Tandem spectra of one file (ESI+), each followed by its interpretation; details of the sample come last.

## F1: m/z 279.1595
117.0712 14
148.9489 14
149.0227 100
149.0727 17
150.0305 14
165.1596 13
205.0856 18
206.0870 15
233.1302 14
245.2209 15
Tentatively Dibutyl phthalate, CCCCOC(=O)c1ccccc1C(=O)OCCCC or a related isomer (C16H22O4, [M+H]+). Likely class: Benzene and substituted derivatives. Observed at 6.5 min.
Chance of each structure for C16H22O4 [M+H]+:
Dibutyl phthalate, CCCCOC(=O)c1ccccc1C(=O)OCCCC (0.29)
Diisobutyl phthalate, CC(C)COC(=O)c1ccccc1C(=O)OCC(C)C (0.06)
none of these (0.65)
Assigned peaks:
m/z 149.0227 C8H5O3+ (loss of C8H18O)
m/z 150.0305 C8H6O3+•
m/z 205.0856 C12H13O3+ (loss of C4H10O)

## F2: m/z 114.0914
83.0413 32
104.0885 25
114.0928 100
The ion is C6H12NO+. This scan alone may not settle the call. Observed at 6.1 min.

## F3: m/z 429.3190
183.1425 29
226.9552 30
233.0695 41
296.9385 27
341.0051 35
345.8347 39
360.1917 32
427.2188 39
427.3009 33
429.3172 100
Ion formula probably C22H46NaO6+. Another ion of the same compound would help confirm this. Some main peaks are unassigned, so the spectrum may be mixed. Observed at 6.9 min.

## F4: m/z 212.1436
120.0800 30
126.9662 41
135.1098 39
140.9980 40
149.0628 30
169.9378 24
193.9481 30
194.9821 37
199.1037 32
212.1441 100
Ion formula probably C15H18N+. Some main peaks are unassigned, so the spectrum may be mixed. Observed at 6.6 min.

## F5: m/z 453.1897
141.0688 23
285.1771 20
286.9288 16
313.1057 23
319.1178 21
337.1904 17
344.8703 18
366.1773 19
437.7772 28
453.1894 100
Ion formula probably C24H30NaO7+. Another ion of the same compound would help confirm this. Observed at 5.3 min.

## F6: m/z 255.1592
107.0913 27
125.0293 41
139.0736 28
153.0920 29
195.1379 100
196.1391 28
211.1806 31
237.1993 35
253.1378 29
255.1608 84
Mass differences fit C2H4O2 to 195.1379. Observed at 4.7 min.

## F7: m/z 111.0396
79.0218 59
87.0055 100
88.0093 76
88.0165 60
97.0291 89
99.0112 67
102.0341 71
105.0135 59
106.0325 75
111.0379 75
Not annotated. Observed at 7.2 min.

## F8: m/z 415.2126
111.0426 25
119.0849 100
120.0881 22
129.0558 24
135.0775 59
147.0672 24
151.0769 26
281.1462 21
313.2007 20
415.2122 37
Ion formula probably C24H31O6+. Some main peaks are unassigned, so the spectrum may be mixed. Observed at 5.4 min.

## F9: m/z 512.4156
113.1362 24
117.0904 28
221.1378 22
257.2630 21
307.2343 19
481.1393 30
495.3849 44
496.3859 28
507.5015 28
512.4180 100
Ion formula probably C26H58NO8+. Observed at 6.9 min.

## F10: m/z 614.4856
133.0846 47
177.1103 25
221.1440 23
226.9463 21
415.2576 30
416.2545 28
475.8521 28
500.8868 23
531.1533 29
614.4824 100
Ion formula probably C31H68NO10+. Some main peaks are unassigned, so the spectrum may be mixed. Observed at 7.1 min.

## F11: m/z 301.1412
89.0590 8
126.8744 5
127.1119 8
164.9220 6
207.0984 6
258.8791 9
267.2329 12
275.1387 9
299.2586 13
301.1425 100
Ion formula probably C16H22NaO4+. Observed at 6.6 min.

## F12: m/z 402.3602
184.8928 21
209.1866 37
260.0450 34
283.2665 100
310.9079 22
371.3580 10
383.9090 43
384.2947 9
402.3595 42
Ion formula probably C23H48NO4+. This scan alone may not settle the call. Some main peaks are unassigned, so the spectrum may be mixed. Observed at 6.4 min.

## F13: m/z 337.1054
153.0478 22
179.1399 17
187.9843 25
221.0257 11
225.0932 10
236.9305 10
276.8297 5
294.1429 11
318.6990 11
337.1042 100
Ion formula probably C18H18NaO5+. Another ion of the same compound would help confirm this. Observed at 5.5 min.

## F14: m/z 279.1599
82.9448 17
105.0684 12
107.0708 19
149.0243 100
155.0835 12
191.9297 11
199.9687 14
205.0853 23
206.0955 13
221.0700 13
The ion is C16H23O4+. Observed at 6.6 min.

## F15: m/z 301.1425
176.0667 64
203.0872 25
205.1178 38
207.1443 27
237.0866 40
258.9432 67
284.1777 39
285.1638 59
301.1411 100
The ion is C16H22NaO4+. Another ion of the same compound would help confirm this. Some main peaks are unassigned, so the spectrum may be mixed. Observed at 6.5 min.

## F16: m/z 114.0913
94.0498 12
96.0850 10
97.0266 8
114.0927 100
The ion is C6H12NO+. Observed at 5.6 min.

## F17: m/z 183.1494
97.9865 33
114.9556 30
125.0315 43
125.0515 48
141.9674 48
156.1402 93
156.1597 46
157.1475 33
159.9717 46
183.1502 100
Ion formula probably C10H19N2O+. This spectrum alone may not be enough to confirm it. Some main peaks are unassigned, so the spectrum may be mixed. Observed at 5.0 min.

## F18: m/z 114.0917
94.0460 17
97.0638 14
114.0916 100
The ion is C6H12NO+. This scan alone may not settle the call. Observed at 5.5 min.

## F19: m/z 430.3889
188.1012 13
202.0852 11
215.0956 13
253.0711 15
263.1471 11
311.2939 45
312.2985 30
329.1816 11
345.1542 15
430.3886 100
Ion formula probably C25H52NO4+. Observed at 7.0 min.

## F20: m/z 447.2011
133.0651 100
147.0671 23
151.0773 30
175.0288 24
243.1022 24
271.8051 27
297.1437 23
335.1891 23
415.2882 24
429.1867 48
Ion formula probably C24H31O8+. Some main peaks are unassigned, so the spectrum may be mixed. Observed at 4.9 min.

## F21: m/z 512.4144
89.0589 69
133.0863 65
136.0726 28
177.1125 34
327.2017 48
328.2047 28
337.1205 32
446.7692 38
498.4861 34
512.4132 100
Ion formula probably C26H58NO8+. This scan alone may not settle the call. Observed at 6.8 min.

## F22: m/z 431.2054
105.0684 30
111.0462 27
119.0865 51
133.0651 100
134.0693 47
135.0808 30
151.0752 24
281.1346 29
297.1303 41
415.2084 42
Unknown. Observed at 5.3 min.

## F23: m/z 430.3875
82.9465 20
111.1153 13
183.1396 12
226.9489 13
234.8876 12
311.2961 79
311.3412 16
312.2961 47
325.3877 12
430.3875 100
Ion formula probably C25H52NO4+. This scan alone may not settle the call. Observed at 7.0 min.

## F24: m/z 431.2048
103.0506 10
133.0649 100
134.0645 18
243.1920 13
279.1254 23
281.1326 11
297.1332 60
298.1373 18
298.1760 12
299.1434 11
Ion formula probably C24H31O7+. This scan alone may not settle the call. Observed at 5.1 min.
Assigned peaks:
m/z 133.0649 C9H9O+
m/z 281.1326 C22H17+ (loss of C2H14O7)
m/z 297.1332 C15H21O6+ (loss of C9H10O)
m/z 299.1434 C22H19O+ (loss of C2H12O6)

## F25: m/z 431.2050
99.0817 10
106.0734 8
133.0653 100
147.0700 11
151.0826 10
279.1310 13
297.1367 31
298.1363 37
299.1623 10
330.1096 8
Ion formula probably C24H31O7+. This scan alone may not settle the call. Observed at 5.3 min.
Assigned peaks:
m/z 133.0653 C9H9O+
m/z 298.1363 C22H18O+•

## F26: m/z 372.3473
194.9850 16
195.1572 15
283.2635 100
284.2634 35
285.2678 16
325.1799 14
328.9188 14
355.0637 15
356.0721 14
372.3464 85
Ion formula probably C22H46NO3+. Some main peaks are unassigned, so the spectrum may be mixed. Observed at 6.6 min.

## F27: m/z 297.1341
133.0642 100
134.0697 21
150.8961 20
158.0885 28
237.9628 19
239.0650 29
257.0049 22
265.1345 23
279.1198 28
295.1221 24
Ion formula probably C15H21O6+. This scan alone may not settle the call. Some main peaks are unassigned, so the spectrum may be mixed. Observed at 5.3 min.

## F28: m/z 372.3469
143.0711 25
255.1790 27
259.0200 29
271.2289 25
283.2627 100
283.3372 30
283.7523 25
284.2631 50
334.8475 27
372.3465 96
Ion formula probably C22H46NO3+. This scan alone may not settle the call. Observed at 6.5 min.

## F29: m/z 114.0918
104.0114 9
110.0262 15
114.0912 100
The ion is C6H12NO+. This scan alone may not settle the call. Observed at 5.5 min.

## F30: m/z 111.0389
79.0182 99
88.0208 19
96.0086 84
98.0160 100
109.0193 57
No annotation. Observed at 6.9 min.

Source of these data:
Sample origin: Homo sapiens
Mass spectrometer: maXis
Study design: Skin swabs from a single volunteer were collected at psoriasis lesions and at nearby healthy skin to compare skin metabolites. The design is a pilot observational comparison of lesional versus healthy skin, with blanks and empty swabs.
Material: skin swab
Clinical group: healthy
Extract: ethanol-water (1:1)
Method: C18 reverse phase, ESI positive, maXis
Study: Metabolites of psoriasis vs healthy skin Pilot study
MassIVE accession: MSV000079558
